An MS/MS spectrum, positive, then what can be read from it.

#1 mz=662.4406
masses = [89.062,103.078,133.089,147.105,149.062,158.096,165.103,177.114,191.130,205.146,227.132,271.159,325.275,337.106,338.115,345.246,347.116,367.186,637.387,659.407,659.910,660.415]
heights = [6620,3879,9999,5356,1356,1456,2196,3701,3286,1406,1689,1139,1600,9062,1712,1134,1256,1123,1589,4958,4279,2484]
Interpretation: Ion formula probably C30H64NO14+. This spectrum alone may not be enough to confirm it. Confidence 0.57. RT 6.2 min.
Peak assignments: 345.246: C22H33O3+; 338.115: C12H20NO10+; 325.275: C20H37O3+; 227.132: C12H19O4+; 205.146: C10H21O4+; 191.130: C9H19O4+; 158.096: C11H12N+; 149.062: C9H9O2+; 103.078: C5H11O2+; 89.062: C4H9O2+

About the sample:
Organism or sample type: Homo sapiens
Acquired on: maXis
Preparation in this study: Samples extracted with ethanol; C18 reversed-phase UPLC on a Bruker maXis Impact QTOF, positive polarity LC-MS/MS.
Clinical group: healthy late preterm infant
Method: C18 RP-UPLC maXis Impact positive mode
Material: feces
